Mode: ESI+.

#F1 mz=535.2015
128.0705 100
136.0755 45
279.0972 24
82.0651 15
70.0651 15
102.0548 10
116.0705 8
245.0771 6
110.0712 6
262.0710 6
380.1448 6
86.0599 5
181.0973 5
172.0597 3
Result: By mass alone: 136.0755 C8H10NO+, 128.0705 C6H10NO2+, 116.0705 C5H10NO2+, 110.0712 C5H8N3+, 102.0548 C4H8NO2+, 86.0599 C4H8NO+, 82.0651 C5H8N+, 70.0651 C4H8N+. Often a marker: 136.0755 (tyrosine immonium), 70.0651 (proline immonium); isomers are possible. Ranked ion formulas (unconfirmed): C24H31N4O10+ (score 0.26, explains 92%). Eluted at 2.3 min.

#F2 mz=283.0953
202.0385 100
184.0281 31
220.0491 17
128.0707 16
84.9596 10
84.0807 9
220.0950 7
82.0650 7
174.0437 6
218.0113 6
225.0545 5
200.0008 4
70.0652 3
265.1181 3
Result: Likely calcium adduct ion: CaC11H19N2O4+. (p = 0.77). Eluted at 2.3 min.

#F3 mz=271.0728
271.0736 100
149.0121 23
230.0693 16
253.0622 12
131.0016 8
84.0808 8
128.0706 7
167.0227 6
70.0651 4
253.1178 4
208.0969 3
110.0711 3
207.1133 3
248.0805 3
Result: Mass differences fit H2O to 253.0622. By mass alone: 128.0706 C6H10NO2+, 84.0808 C5H10N+, 70.0651 C4H8N+. Often a marker: 84.0808 (lysine or pipecolate immonium), 70.0651 (proline immonium); isomers are possible. Eluted at 2.3 min.

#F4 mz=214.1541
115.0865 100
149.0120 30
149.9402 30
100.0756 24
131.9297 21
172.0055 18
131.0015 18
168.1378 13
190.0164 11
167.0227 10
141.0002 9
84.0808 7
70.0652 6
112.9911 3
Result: Best ion formula, uncertain: C10H20N3O2+. Eluted at 2.3 min.

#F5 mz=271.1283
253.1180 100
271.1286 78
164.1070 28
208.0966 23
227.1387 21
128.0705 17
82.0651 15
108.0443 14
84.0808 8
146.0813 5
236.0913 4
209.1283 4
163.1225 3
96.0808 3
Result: Mass differences fit H2O to 253.1180, CO2 to 227.1387. Ranked ion formulas (unconfirmed): C12H19N2O5+ (score 0.89, explains 97%). Top candidate: [M+H]+ of C12H18N2O5. If C12H19N2O5+: main product ions: 253.1180 C12H17N2O4+, 227.1387 C11H19N2O3+, 208.0966 C11H14NO3+, 164.1070 C10H14NO+, 146.0813 C6H12NO3+, 128.0705 C6H10NO2+, 108.0443 C6H6NO+, 84.0808 C5H10N+, 82.0651 C5H8N+. Eluted at 2.3 min.

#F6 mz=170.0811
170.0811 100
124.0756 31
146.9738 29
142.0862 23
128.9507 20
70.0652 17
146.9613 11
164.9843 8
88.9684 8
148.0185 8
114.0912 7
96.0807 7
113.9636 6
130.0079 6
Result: Best ion formula, uncertain: C8H12NO3+. A better scan would help confirm this. Eluted at 2.4 min.

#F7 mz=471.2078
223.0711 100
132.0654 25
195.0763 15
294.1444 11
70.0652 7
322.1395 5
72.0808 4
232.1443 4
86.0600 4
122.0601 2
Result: By mass alone: 132.0654 C5H10NO3+, 70.0652 C4H8N+. Eluted at 2.3 min.

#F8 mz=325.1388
219.1126 100 C12H15N2O2+ (loss of C3H6O4)
261.1231 79 C14H17N2O3+ (loss of CH2O2 + H2O)
84.0807 49 C5H10N+
244.0965 48 C14H14NO3+ (loss of CH7NO3)
307.1285 39 C15H19N2O5+ (loss of H2O)
265.1179 39 C13H17N2O4+ (loss of C2H4O2)
202.0860 36 C12H12NO2+ (loss of C3H9NO4)
130.0863 20 C6H12NO2+ (loss of C9H9NO4)
218.1173 16 C13H16NO2+ (loss of C2H5NO4)
279.1337 13 C14H19N2O4+ (loss of CH2O2)
200.1067 11 C13H14NO+ (loss of C2H7NO5)
192.0655 10 C10H10NO3+ (loss of C5H11NO3)
128.0711 9 C6H10NO2+ (loss of C9H11NO4)
262.1061 9
Result: Ion C15H21N2O6+, likely [M+H]+ of C15H20N2O6; structure open. (p = 0.78). Eluted at 2.2 min.
Chance of each structure for C15H20N2O6 [M+H]+: NC(CCCCNC1=CC(=O)C(=O)C=C1CCC(=O)O)C(=O)O (15%) | something else (85%)

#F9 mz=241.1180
241.1180 100 precursor
134.0964 84 C9H12N+ (loss of C2H5NO4)
130.0863 30 C6H12NO2+ (loss of C5H5NO2)
84.0808 26 C5H10N+ (loss of C6H7NO4)
195.1124 24 C10H15N2O2+ (loss of CH2O2)
94.0287 22 C5H4NO+ (loss of C6H13NO3)
178.0861 11 C10H12NO2+ (loss of CH5NO2)
195.0220 7
177.1019 4 C10H13N2O+ (loss of CH2O2 + H2O)
223.1076 4 C11H15N2O3+ (loss of H2O)
197.1284 3 C10H17N2O2+ (loss of CO2)
195.1493 2
82.0651 2
Result: Best ion formula, uncertain: C11H17N2O4+. This ion alone may not settle the call. (p = 0.72). Eluted at 2.3 min.

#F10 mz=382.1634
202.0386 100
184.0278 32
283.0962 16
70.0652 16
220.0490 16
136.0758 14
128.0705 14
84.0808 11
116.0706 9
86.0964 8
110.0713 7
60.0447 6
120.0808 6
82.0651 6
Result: By mass alone: 136.0758 C8H10NO+, 128.0705 C6H10NO2+, 120.0808 C8H10N+, 116.0706 C5H10NO2+, 110.0713 C5H8N3+, 86.0964 C5H12N+, 84.0808 C5H10N+, 82.0651 C5H8N+, 70.0652 C4H8N+, 60.0447 C2H6NO+. Often a marker: 70.0652 (proline immonium); isomers are possible. Eluted at 2.3 min.

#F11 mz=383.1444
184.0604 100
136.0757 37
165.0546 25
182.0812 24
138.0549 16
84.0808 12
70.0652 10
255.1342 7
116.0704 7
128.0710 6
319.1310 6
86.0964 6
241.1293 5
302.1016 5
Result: By mass alone: 138.0549 C7H8NO2+, 136.0757 C8H10NO+, 128.0710 C6H10NO2+, 116.0704 C5H10NO2+, 86.0964 C5H12N+, 84.0808 C5H10N+, 70.0652 C4H8N+. Often a marker: 136.0757 (tyrosine immonium); isomers are possible. Eluted at 2.4 min.

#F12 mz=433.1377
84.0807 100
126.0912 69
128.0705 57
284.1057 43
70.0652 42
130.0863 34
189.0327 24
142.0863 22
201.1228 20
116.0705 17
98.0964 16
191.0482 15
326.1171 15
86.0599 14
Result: By mass alone: 142.0863 C7H12NO2+, 130.0863 C6H12NO2+, 128.0705 C6H10NO2+, 126.0912 C7H12NO+, 116.0705 C5H10NO2+, 98.0964 C6H12N+, 86.0599 C4H8NO+, 84.0807 C5H10N+, 70.0652 C4H8N+. Often a marker: 84.0807 (lysine or pipecolate immonium), 70.0652 (proline immonium); isomers are possible. Eluted at 2.2 min.

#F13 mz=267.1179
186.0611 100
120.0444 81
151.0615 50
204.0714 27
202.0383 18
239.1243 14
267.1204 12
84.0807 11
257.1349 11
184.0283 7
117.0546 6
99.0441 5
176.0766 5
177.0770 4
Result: Mass differences fit CO to 239.1243. By mass alone: 117.0546 C5H9O3+, 99.0441 C5H7O2+, 84.0807 C5H10N+. Eluted at 2.3 min.

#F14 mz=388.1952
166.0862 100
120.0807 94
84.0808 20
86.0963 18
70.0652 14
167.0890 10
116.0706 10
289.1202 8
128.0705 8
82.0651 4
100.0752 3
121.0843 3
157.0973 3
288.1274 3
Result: By mass alone: 128.0705 C6H10NO2+, 120.0807 C8H10N+, 116.0706 C5H10NO2+, 86.0963 C5H12N+, 84.0808 C5H10N+, 70.0652 C4H8N+. Often a marker: 120.0807 (phenylalanine immonium), 86.0963 (leucine or isoleucine immonium), 84.0808 (lysine or pipecolate immonium); isomers are possible. Ranked ion formulas (unconfirmed): C18H30NO8+ (score 0.68, explains 74%). Eluted at 2.3 min.

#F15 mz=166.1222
120.0807 100 C8H10N+ (loss of C2H6O)
166.1226 75 precursor
84.9596 47
102.0218 20
125.9537 14
142.9670 12
148.1121 9 C10H14N+ (loss of H2O)
120.0326 9
134.0298 8
102.9703 7
101.0251 7
125.0243 6
124.9562 6
57.0338 5 C3H5O+ (loss of C7H11N)
Result: Best ion formula, uncertain: C10H16NO+. This ion alone may not settle the call. (p = 0.54). Eluted at 2.6 min.

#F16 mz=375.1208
84.0808 100 C5H10N+
130.0863 41 C6H12NO2+
269.0951 28 C12H17N2O3S+ (loss of C3H6O4)
333.1110 28 C13H21N2O6S+ (loss of C2H2O)
270.0792 25 C12H16NO4S+ (loss of C3H7NO3)
329.1160 17 C14H21N2O5S+ (loss of CH2O2)
311.1054 11 C14H19N2O4S+ (loss of CH2O2 + H2O)
251.0849 10 C12H15N2O2S+ (loss of C3H8O5)
315.1008 9 C13H19N2O5S+ (loss of C2H4O2)
128.0706 6 C6H10NO2+
126.0914 4 C7H12NO+
70.0652 4 C4H8N+
268.0637 3
375.1218 3 precursor
Result: Best ion formula, uncertain: C15H23N2O7S+. Class: Carboxylic acids and derivatives. (p = 0.76). Eluted at 2.6 min.

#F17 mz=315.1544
269.1492 100 C13H21N2O4+ (loss of CH2O2)
206.1174 56 C12H16NO2+ (loss of C2H7NO4)
251.1388 33 C13H19N2O3+ (loss of CH2O2 + H2O)
84.0807 20 C5H10N+
315.1547 11 precursor
70.0653 4
297.1446 4
224.1286 3
82.0650 3
233.1282 3
86.0965 3
116.0708 2
128.0705 2
110.0713 2
Result: Ion C14H23N2O6+, likely [M+H]+ of C14H22N2O6; structure open. (p = 0.84). Eluted at 2.5 min.

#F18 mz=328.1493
84.0808 100 C5H10N+
110.0711 74 C5H8N3+
128.0705 69 C6H10NO2+
264.1358 54
70.0651 51 C4H8N+
310.1409 43
265.1173 43 C13H17N2O4+ (loss of CH5NO2)
82.0649 40 C5H8N+
86.0964 29 C5H12N+
263.1376 29
112.0756 28 C6H10NO+
220.1436 28 C12H18N3O+ (loss of C2H4O5)
116.0706 27 C5H10NO2+
309.1438 23
Result: Best ion formula, uncertain: C14H22N3O6+. (p = 0.55). Eluted at 2.2 min.

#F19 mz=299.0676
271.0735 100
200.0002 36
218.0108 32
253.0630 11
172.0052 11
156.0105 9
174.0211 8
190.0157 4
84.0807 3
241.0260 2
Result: Likely iron adduct ion: FeC11H19N2O4+. (p = 0.75). Eluted at 2.3 min.

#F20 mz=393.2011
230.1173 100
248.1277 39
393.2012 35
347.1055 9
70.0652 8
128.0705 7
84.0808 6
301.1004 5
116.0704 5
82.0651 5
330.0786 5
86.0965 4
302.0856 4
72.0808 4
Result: By mass alone: 128.0705 C6H10NO2+, 116.0704 C5H10NO2+, 84.0808 C5H10N+, 82.0651 C5H8N+, 70.0652 C4H8N+. Eluted at 2.4 min.

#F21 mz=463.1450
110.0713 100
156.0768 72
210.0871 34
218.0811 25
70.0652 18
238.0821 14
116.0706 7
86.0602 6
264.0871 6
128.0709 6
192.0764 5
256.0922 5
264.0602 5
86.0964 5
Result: Ranked ion formulas (unconfirmed): C21H27N4O4S2+ (score 0.54, explains 98%). Top candidate: [M+H]+ of C21H26N4O4S2. If C21H27N4O4S2+: fragments: 264.0871 C14H18NS2+, 238.0821 C10H12N3O4+, 218.0811 C12H12NO3+, 210.0871 C9H12N3O3+, 192.0764 C9H10N3O2+, 156.0768 C6H10N3O2+, 128.0709 C6H10NO2+, 116.0706 C5H10NO2+, 110.0713 C5H8N3+, 86.0964 C5H12N+, 86.0602 C4H8NO+, 70.0652 C4H8N+. Eluted at 2.4 min.

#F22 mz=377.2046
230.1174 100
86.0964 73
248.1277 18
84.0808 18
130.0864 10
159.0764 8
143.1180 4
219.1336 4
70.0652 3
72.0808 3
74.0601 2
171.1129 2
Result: By mass alone: 159.0764 C6H11N2O3+, 130.0864 C6H12NO2+, 86.0964 C5H12N+, 84.0808 C5H10N+. Often a marker: 86.0964 (leucine or isoleucine immonium), 84.0808 (lysine or pipecolate immonium); isomers are possible. Ranked ion formulas (unconfirmed): C20H29N2O5+ (score 0.32, explains 95%). Eluted at 2.3 min.

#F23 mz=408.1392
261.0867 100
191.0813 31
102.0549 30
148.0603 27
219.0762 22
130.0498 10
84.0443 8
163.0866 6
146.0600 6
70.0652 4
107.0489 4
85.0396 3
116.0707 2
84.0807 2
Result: By mass alone: 148.0603 C5H10NO4+, 130.0498 C5H8NO3+, 102.0549 C4H8NO2+, 84.0443 C4H6NO+. Ranked ion formulas (unconfirmed): C18H22N3O8+ (score 0.13, explains 100%). Eluted at 2.5 min.

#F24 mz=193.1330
193.1335 100 precursor
176.1070 69 C11H14NO+ (loss of NH3)
107.9598 53
175.1230 27 C11H15N2+ (loss of H2O)
137.1073 27 C8H13N2+ (loss of C3H4O)
97.0648 21 C6H9O+ (loss of C5H8N2)
164.9845 20
148.1120 17 C10H14N+ (loss of CH3NO)
151.9494 17
97.0759 15 C5H9N2+ (loss of C6H8O)
169.9602 9
165.1384 5 C10H17N2+ (loss of CO)
136.0994 5
128.0191 5
Result: Best ion formula, uncertain: C11H17N2O+. (p = 0.65). Eluted at 2.5 min.

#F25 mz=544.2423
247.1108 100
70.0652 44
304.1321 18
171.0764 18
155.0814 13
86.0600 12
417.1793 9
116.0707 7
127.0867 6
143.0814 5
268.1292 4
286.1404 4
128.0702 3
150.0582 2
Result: By mass alone: 171.0764 C7H11N2O3+, 155.0814 C7H11N2O2+, 143.0814 C6H11N2O2+, 127.0867 C6H11N2O+, 116.0707 C5H10NO2+, 86.0600 C4H8NO+, 70.0652 C4H8N+. Often a marker: 70.0652 (proline immonium); isomers are possible. Ranked ion formulas (unconfirmed): C31H34N3O6+ (score 0.42, explains 97%). Eluted at 2.5 min.

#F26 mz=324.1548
128.0706 100 C6H10NO2+ (loss of C9H12N2O3)
145.0971 75 C6H13N2O2+ (loss of C9H9NO3)
288.1341 37 C15H18N3O3+ (loss of 2 H2O)
105.0335 35 C7H5O+
184.1082 24 C8H14N3O2+ (loss of C7H8O3)
162.0548 23 C9H8NO2+ (loss of C6H14N2O3)
306.1440 21 C15H20N3O4+ (loss of H2O)
100.0756 16 C5H10NO+
84.0808 16 C5H10N+
163.1077 15 C6H15N2O3+ (loss of C9H7NO2)
99.0917 15 C5H11N2+
161.0705 13 C9H9N2O+ (loss of C6H13NO4)
82.0651 13 C5H8N+
134.0598 12 C8H8NO+ (loss of C7H14N2O4)
Result: Ion C15H22N3O5+, likely [M+H]+ of C15H21N3O5; structure open. A better scan would help confirm this. (p = 0.71). Eluted at 2.5 min.
Chance of each structure for C15H21N3O5 [M+H]+: Phe-Gly-Thr, CC(O)C(NC(=O)CNC(=O)C(N)Cc1ccccc1)C(=O)O (28%) | something else (72%)

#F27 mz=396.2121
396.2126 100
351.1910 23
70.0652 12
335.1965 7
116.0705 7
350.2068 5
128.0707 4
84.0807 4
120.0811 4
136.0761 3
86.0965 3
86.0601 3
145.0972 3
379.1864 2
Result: Mass differences fit NH3 to 379.1864, CH3NO to 351.1910. Ranked ion formulas (unconfirmed): C19H30N3O6+ (score 0.83, explains 100%). Top candidate: [M+H]+ of C19H29N3O6. If C19H30N3O6+: fragment formulas: 379.1864 C19H27N2O6+, 351.1910 C18H27N2O5+, 350.2068 C18H28N3O4+, 335.1965 C18H27N2O4+, 145.0972 C6H13N2O2+, 136.0761 C8H10NO+, 128.0707 C6H10NO2+, 120.0811 C8H10N+, 116.0705 C5H10NO2+, 86.0965 C5H12N+, 86.0601 C4H8NO+, 84.0807 C5H10N+, 70.0652 C4H8N+. Eluted at 2.5 min.

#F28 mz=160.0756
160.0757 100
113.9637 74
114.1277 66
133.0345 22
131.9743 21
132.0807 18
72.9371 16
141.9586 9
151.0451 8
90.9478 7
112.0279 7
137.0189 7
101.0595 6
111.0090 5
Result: Best ion formula, uncertain: C10H10NO+. A better scan would help confirm this. Some main peaks are unassigned, so the spectrum may be mixed. Eluted at 2.2 min.

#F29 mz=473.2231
223.0711 100 C10H11N2O4+
116.0706 35 C5H10NO2+
70.0652 19 C4H8N+
195.0761 15 C9H11N2O3+
294.1444 11 C14H20N3O4+ (loss of C6H13NO5)
72.0808 7 C4H10N+
322.1398 5 C15H20N3O5+ (loss of C5H13NO4)
86.0963 5 C5H12N+
178.0725 4
128.0703 4
84.0808 3
110.0711 3
120.0807 3
122.0600 3
Result: Ion C20H33N4O9+, likely [M+H]+ of C20H32N4O9; structure open. Class: Polypeptides. A better scan would help confirm this. (p = 0.86). Eluted at 2.5 min.
Chance of each structure for C20H32N4O9 [M+H]+: CCC(C)C(N)C(=O)N1CCCC1C(=O)NC(CC(=O)O)C(=O)NC(CCC(=O)O)C(=O)O (in silico) (7%) | CC(C)CC(N)C(=O)N1CCCC1C(=O)NC(CC(=O)O)C(=O)NC(CCC(=O)O)C(=O)O (in silico) (6%) | something else (87%)

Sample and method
Organism: Panthera leo
MS platform: Q Exactive
Run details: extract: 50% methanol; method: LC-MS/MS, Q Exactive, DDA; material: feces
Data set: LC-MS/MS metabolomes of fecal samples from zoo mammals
